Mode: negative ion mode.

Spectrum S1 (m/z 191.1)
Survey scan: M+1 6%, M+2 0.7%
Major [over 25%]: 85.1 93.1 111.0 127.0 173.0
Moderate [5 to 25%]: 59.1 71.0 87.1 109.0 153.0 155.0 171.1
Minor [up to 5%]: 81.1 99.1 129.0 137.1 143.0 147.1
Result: Tentative composition C7H11O6-. A better scan would help confirm this. Eluted at 402 s. Collision energy 35.

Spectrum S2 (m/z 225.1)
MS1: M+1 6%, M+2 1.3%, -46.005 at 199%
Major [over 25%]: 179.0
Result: Tentative composition C7H13O8-. Another ion of the same compound would help confirm this. Eluted at 419 s. Collision energy 35.

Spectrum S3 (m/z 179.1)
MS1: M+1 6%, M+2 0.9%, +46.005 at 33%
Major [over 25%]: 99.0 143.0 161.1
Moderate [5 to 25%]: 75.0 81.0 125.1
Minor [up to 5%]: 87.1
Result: Tentative composition C6H11O6-. A better scan would help confirm this. Eluted at 421 s. Collision energy 35.

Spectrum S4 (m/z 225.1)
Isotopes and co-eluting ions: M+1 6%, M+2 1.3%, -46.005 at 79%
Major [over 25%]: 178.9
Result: Tentative composition C7H13O8-. Another ion of the same compound would help confirm this. Eluted at 416 s. Collision energy 35.

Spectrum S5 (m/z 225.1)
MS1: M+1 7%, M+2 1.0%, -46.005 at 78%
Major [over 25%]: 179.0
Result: Tentative composition C7H13O8-. Another ion of the same compound would help confirm this. Eluted at 414 s. Collision energy 35.

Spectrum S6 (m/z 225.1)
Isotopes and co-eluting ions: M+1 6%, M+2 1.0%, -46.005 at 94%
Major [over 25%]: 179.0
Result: Tentative composition C7H13O8-. Another ion of the same compound would help confirm this. Eluted at 410 s. Collision energy 35.

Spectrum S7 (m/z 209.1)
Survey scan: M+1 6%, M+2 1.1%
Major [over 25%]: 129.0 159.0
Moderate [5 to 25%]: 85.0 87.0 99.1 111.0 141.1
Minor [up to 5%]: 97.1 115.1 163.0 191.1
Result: Tentative composition C7H13O7-. Another ion of the same compound would help confirm this. Eluted at 417 s. Collision energy 35.

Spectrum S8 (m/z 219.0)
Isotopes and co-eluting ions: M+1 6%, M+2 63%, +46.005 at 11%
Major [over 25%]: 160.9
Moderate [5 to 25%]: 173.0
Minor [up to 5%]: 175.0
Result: Likely inorganic or metal-containing ion. Eluted at 417 s. Collision energy 35.

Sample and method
Listed for the study as a whole: Jatropha curcas, blank sample
Acquired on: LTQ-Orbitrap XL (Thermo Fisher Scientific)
Sample: tissue: fruit; organism: Jatropha curcas; dev stage: stage 4; isolate: KDRI2022_SE15_JC0004
Data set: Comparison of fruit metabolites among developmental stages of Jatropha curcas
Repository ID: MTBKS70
